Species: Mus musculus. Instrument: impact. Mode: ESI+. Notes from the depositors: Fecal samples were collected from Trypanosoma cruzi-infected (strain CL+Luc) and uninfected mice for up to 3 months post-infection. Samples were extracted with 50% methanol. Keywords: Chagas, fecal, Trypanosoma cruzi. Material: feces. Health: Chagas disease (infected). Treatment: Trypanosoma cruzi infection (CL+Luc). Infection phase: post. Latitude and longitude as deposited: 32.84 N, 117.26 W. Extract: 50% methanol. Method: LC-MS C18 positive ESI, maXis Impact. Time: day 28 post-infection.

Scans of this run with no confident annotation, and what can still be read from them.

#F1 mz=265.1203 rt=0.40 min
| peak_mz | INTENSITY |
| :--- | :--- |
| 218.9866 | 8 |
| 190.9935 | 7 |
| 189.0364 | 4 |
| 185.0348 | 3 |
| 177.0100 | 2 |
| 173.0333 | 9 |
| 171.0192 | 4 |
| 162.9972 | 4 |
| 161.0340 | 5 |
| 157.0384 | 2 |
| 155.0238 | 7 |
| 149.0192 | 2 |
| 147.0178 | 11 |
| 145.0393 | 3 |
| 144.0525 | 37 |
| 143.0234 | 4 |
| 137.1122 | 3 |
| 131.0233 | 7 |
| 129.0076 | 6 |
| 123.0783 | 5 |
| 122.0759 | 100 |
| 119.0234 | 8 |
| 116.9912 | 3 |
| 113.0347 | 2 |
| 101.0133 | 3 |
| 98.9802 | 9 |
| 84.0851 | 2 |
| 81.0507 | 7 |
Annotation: Best ion formula, uncertain: C13H17N2O4+. The call may need more than this one scan. Some main peaks are unassigned, so the spectrum may be mixed.

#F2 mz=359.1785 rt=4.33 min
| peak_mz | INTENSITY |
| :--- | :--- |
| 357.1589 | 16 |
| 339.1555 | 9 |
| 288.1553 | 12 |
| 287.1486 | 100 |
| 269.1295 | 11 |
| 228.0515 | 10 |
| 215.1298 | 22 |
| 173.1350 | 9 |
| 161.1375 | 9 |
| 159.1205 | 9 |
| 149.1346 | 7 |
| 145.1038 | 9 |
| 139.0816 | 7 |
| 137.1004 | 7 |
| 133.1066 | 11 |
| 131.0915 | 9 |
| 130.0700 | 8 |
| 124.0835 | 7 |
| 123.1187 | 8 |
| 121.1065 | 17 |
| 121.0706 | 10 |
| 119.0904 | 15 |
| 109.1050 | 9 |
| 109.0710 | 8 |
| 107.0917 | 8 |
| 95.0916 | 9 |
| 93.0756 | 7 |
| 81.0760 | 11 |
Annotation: Fragments with one fitting formula: 149.1346 C11H17+, 123.1187 C9H15+. No formula scored well. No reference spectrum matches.

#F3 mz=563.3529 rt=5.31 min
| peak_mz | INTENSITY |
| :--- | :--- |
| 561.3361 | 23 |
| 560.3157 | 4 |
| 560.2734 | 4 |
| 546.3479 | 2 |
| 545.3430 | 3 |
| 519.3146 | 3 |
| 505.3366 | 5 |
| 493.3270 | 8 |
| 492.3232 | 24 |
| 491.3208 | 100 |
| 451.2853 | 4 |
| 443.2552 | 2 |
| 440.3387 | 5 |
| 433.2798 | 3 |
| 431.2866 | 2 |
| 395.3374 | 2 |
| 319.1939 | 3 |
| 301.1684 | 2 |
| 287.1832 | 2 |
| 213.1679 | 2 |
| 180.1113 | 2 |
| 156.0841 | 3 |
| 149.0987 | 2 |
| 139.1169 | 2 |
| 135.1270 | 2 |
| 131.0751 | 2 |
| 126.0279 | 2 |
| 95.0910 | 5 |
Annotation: Formula candidates: C31H51N2O5S+, score 0.12. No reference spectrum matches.

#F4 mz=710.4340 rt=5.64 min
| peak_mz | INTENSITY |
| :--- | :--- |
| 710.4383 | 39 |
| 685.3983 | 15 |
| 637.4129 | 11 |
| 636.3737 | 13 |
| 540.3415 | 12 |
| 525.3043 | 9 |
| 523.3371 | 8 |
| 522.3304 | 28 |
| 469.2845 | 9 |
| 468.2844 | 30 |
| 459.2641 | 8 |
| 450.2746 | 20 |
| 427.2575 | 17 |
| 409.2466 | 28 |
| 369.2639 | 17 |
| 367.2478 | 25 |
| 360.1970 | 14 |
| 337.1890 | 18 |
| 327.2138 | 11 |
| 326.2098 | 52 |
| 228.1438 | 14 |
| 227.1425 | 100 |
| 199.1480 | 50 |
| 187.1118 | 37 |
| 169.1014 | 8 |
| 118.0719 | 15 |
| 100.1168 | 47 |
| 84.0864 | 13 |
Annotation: Formula candidates: C34H64NO14+, score 0.23. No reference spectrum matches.

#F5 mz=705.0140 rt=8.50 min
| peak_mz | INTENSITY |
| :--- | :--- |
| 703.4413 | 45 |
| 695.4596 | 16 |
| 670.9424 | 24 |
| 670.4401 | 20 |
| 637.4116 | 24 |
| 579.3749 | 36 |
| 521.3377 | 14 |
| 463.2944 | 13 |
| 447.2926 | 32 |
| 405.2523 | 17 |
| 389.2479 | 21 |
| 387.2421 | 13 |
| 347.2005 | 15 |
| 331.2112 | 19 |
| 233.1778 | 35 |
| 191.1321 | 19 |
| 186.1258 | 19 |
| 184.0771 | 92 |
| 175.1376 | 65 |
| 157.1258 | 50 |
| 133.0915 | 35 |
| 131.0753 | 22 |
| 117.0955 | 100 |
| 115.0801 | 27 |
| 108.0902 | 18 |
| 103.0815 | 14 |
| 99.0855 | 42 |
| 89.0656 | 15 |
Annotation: No formula scored well. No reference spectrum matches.

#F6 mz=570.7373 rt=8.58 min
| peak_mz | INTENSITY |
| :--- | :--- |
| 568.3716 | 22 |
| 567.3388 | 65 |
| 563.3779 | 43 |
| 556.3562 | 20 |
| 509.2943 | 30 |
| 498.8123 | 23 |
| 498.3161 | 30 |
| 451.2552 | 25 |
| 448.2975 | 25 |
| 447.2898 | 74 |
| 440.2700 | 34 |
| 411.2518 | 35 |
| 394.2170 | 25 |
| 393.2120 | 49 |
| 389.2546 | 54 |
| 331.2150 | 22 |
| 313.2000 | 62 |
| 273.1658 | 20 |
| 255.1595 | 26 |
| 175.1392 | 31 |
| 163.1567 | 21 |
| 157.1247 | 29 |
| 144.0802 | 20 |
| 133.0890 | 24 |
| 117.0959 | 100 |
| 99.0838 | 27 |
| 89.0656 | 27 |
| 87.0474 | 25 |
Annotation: Fragments with one fitting formula: 163.1567 C6H19N4O+. No formula scored well. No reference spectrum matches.

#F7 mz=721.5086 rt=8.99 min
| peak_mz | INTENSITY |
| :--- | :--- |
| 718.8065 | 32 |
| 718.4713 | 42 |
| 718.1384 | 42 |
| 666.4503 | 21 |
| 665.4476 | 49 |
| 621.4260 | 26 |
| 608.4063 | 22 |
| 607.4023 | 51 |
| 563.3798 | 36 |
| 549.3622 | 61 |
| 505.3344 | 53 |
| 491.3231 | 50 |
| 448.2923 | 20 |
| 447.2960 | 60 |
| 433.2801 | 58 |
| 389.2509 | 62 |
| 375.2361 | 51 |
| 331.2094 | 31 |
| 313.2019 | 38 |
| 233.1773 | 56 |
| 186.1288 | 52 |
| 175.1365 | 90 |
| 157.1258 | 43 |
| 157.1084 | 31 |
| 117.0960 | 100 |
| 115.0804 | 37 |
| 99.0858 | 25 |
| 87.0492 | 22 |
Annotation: Losses from the precursor: C4H8 to 665.4476. No formula scored well. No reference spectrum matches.
